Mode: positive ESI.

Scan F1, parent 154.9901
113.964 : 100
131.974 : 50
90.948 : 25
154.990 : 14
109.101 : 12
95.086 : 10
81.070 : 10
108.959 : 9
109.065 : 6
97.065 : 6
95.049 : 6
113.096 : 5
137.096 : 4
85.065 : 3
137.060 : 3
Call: Likely iron adduct ion: FeC4H7N2O+. (p = 0.92). Retention time: 10.0 min.

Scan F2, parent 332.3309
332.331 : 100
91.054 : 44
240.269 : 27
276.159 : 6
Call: Tentatively Benzyl-dimethyl-tetradecylammonium, CCCCCCCCCCCCCC[N+](C)(C)Cc1ccccc1 or a related isomer (C23H42N, [M]+). (p = 0.63). Retention time: 10.1 min.
Structure candidates, most likely first: Benzyl-dimethyl-tetradecylammonium, CCCCCCCCCCCCCC[N+](C)(C)Cc1ccccc1 as [M]+ (0.63); Piptamine(antibiotic), CCCCCCCCCCCCCCCN(C)Cc1ccccc1 as [M+H]+ (0.04); N-benzylhexadecan-1-amine, CCCCCCCCCCCCCCCCNCc1ccccc1 as [M+H]+ (0.03); other (0.30)
Peak assignments: 332.331 C23H42N+ precursor; 240.269 C16H34N+; 91.054 C7H7+

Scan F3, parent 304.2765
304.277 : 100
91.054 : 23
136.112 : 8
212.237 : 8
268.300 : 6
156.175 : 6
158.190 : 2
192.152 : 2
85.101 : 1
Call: Tentative composition C18H39ClN+. Retention time: 10.2 min.

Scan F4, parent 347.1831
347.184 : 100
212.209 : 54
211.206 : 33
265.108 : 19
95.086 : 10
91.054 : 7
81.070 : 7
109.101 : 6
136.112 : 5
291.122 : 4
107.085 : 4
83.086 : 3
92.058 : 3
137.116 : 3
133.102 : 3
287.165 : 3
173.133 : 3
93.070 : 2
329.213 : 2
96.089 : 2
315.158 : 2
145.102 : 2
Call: Tentative composition C18H28NaO5+. A better scan would help confirm this. Retention time: 10.2 min.

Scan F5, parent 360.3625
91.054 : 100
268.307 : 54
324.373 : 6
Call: [M]+ of C25H46N: Cetalkonium, CCCCCCCCCCCCCCCC[N+](C)(C)Cc1ccccc1, or an isomer much like it. A better scan would help confirm this. (p = 0.90). Retention time: 10.3 min.
Structure candidates for C25H46N [M]+, most likely first: Cetalkonium, CCCCCCCCCCCCCCCC[N+](C)(C)Cc1ccccc1 (0.90); other (0.10)
Peak assignments: 91.054 C7H7+

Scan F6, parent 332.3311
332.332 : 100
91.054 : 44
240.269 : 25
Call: Tentatively Benzyl-dimethyl-tetradecylammonium, CCCCCCCCCCCCCC[N+](C)(C)Cc1ccccc1 or a related isomer (C23H42N, [M]+). Class: Benzene and substituted derivatives. (p = 0.65). Retention time: 10.3 min.
Structure candidates, most likely first: Benzyl-dimethyl-tetradecylammonium, CCCCCCCCCCCCCC[N+](C)(C)Cc1ccccc1 as [M]+ (0.65); N-benzylhexadecan-1-amine, CCCCCCCCCCCCCCCCNCc1ccccc1 as [M+H]+ (0.04); other (0.31)
Peak assignments: 332.332 C23H42N+ precursor; 240.269 C16H34N+; 91.054 C7H7+

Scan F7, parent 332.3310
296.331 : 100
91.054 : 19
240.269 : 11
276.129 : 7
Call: Ion formula C23H42N+; adduct and structure open. Retention time: 10.6 min.

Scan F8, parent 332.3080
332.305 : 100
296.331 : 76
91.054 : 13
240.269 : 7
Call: Precursor loses HCl to 296.331. Small ions: 91.054 C7H7+. Possible markers: 91.054 (benzyl or tropylium). Ranked ion formulas (unconfirmed): C20H43ClN+ (score 0.10, explains 94%). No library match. Retention time: 10.6 min.

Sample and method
Source given for the study: environmental samples
MS platform: Q Exactive
Study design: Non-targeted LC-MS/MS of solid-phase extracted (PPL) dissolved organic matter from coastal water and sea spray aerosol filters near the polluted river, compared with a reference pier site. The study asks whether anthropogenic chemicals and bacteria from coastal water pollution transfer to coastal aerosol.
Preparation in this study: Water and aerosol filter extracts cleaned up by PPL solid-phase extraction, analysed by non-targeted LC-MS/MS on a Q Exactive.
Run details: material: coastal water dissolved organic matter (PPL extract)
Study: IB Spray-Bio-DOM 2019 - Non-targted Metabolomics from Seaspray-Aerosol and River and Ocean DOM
